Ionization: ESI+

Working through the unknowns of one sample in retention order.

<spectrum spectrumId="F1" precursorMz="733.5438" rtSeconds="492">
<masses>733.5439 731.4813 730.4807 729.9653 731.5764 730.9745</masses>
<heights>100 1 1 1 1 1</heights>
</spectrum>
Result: Tentative composition C38H78NaO11+. This ion alone may not settle the call.

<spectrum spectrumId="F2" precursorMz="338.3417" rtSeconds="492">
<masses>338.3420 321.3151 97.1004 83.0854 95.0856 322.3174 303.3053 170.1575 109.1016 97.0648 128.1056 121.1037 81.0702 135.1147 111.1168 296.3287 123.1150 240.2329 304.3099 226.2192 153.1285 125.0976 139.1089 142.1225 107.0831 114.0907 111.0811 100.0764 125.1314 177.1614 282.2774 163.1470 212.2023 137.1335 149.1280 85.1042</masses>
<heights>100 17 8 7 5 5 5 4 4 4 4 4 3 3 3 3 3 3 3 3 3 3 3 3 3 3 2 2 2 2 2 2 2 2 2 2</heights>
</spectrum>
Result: Ion C22H44NO+, likely [M+H]+ of C22H43NO; structure open. Likely class: Fatty Acyls.
Annotated peaks: 338.3420 = C22H44NO+ precursor | 321.3151 = C22H41O+ loss of NH3 | 303.3053 = C22H39+ loss of H2O + NH3 | 282.2774 = C18H36NO+ loss of C4H8 | 163.1470 = C12H19+ | 142.1225 = C8H16NO+ | 125.1314 = C9H17+ | 114.0907 = C6H12NO+ | 111.1168 = C8H15+ | 111.0811 = C7H11O+ | 109.1016 = C8H13+ | 100.0764 = C5H10NO+ | 97.1004 = C7H13+ | 97.0648 = C6H9O+ | 95.0856 = C7H11+ | 83.0854 = C6H11+ | 81.0702 = C6H9+

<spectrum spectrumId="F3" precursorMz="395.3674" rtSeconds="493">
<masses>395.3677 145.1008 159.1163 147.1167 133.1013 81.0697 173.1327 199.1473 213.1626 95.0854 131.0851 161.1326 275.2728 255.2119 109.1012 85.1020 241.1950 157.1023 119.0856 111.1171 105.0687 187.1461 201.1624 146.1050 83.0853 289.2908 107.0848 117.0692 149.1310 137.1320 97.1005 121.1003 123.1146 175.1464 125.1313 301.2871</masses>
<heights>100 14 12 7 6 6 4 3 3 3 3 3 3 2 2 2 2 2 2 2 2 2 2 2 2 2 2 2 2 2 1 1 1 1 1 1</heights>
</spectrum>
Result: Tentative composition C29H47+. Likely class: Steroids and steroid derivatives.
Annotated peaks: 395.3677 = C29H47+ precursor | 301.2871 = C22H37+ loss of C7H10 | 275.2728 = C20H35+ | 241.1950 = C18H25+ | 213.1626 = C16H21+ | 201.1624 = C15H21+ | 199.1473 = C15H19+ | 173.1327 = C13H17+ | 161.1326 = C12H17+ | 159.1163 = C12H15+ | 147.1167 = C11H15+ | 145.1008 = C11H13+ | 137.1320 = C10H17+ | 133.1013 = C10H13+ | 131.0851 = C10H11+ | 125.1313 = C9H17+ | 121.1003 = C9H13+ | 119.0856 = C9H11+ | 117.0692 = C9H9+ | 111.1171 = C8H15+ | 109.1012 = C8H13+ | 107.0848 = C8H11+ | 105.0687 = C8H9+ | 97.1005 = C7H13+ | 95.0854 = C7H11+ | 85.1020 = C6H13+ | 83.0853 = C6H11+ | 81.0697 = C6H9+
Ranked candidates: Ikshusterol, CCC(CCC(C)C1CCC2C3C(O)C=C4CC(O)CCC4(C)C3CCC12C)C(C)C as [M+H-2H2O]+, p=0.19 | Stigmast-4-ene-3,6-diol, CCC(CCC(C)C1CCC2C3CC(O)C4=CC(O)CCC4(C)C3CCC12C)C(C)C as [M+H-2H2O]+, p=0.04 | CCC(CCC(C)C1CCC2C3C=CC4=CC=CCC4(C)C3CCC12C)C(C)C as [M+H]+, p=0.04 | other, p=0.73

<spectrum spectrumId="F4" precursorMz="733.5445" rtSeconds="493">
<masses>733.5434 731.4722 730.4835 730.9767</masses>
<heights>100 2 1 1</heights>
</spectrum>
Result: Tentative composition C38H78NaO11+. This ion alone may not settle the call.

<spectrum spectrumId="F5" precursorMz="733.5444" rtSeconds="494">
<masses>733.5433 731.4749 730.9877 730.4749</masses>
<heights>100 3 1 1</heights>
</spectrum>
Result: Tentative composition C38H78NaO11+. This ion alone may not settle the call.

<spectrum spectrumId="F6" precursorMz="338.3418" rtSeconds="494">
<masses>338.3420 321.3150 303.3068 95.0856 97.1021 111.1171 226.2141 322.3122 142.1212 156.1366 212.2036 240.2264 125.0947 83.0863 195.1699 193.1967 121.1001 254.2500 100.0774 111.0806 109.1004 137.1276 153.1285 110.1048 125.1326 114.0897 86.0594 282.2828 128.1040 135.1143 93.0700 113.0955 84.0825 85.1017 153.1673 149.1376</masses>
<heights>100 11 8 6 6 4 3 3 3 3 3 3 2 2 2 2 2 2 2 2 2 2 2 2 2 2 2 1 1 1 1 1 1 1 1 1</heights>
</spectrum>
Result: Likely the lipid FA 22:1 amide (C22H43NO, [M+H]+).

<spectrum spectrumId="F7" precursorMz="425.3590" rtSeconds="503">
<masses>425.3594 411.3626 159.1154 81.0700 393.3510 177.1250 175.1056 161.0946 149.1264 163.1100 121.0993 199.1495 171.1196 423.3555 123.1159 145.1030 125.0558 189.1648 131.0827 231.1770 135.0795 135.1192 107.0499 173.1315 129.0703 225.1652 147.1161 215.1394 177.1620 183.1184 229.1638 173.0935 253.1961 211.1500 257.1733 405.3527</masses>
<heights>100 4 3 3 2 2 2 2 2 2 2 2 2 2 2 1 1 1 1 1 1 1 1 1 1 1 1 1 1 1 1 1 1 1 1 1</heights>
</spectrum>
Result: Tentative composition C24H50NaO4+. This ion alone may not settle the call.

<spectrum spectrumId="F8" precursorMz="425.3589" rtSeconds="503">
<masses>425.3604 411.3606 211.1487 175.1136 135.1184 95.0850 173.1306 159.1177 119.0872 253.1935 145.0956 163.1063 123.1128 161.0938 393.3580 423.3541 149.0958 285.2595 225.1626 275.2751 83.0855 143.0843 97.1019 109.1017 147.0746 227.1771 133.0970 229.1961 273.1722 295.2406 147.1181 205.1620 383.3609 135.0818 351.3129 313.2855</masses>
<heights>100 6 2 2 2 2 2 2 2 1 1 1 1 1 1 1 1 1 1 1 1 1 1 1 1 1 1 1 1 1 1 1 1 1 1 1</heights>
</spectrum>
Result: Tentative composition C24H50NaO4+. This ion alone may not settle the call.

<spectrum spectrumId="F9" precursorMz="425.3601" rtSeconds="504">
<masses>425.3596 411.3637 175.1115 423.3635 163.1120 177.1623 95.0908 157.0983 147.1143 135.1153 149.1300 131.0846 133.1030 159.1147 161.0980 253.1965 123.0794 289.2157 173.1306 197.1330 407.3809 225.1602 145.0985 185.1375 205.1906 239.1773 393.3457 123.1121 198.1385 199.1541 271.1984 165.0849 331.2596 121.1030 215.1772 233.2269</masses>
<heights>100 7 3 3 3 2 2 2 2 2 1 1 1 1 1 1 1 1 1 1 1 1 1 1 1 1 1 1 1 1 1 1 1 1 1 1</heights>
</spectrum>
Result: Composition C24H50NaO4+; not identified further. This ion alone may not settle the call.

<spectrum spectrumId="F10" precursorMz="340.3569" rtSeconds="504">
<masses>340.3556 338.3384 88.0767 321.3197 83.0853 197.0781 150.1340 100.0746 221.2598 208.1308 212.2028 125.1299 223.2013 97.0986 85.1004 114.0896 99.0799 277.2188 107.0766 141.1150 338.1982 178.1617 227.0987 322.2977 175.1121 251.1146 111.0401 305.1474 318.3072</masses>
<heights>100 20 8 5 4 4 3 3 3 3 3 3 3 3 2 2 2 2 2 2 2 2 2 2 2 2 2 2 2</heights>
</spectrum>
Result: Composition C22H46NO+; not identified further. A better scan would help confirm this.

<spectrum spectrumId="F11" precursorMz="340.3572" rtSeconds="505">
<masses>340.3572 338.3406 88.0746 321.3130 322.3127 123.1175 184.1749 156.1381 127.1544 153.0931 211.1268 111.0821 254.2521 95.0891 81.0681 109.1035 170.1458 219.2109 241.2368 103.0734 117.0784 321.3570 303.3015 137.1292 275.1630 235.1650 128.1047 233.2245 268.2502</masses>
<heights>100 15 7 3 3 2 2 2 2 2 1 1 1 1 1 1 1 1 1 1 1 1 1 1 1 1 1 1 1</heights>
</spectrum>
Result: Tentative composition C22H46NO+.

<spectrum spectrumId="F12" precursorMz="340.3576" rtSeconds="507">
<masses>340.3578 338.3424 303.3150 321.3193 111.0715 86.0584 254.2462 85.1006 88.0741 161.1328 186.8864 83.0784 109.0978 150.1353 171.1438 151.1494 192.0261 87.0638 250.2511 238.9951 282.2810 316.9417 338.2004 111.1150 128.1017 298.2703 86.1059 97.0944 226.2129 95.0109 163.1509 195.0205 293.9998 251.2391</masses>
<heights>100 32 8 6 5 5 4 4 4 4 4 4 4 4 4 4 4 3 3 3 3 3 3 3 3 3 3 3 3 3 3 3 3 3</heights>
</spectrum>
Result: Tentative composition C22H46NO+.

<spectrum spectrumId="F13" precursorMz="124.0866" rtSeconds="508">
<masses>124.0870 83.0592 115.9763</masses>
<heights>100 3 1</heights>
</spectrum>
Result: Composition C6H10N3+; not identified further. A better scan would help confirm this.
Annotated peaks: 124.0870 = C6H10N3+ precursor | 83.0592 = C4H7N2+ loss of C2H3N

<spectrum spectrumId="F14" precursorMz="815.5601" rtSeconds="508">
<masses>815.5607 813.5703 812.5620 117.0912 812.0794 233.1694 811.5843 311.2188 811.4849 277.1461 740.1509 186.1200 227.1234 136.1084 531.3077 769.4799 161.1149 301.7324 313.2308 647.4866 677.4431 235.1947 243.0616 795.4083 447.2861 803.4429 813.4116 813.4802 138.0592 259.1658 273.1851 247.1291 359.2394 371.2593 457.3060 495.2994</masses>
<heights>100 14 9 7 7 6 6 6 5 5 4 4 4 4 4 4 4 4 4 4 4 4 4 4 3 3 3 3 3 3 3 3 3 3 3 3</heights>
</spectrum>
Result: Tentative composition C42H82NNaO10P+. The selected precursor is its M+1 isotope peak.

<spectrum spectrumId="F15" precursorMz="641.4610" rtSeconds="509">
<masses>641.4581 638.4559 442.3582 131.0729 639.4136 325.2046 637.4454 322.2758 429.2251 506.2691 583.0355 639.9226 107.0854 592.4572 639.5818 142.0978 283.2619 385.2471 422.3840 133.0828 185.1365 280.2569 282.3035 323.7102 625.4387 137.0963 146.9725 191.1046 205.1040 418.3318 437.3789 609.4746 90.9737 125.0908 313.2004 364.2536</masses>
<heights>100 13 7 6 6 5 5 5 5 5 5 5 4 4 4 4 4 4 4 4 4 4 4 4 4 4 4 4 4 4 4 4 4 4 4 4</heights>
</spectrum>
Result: By mass alone: 137.0963 C9H13O+, 107.0854 C8H11+.
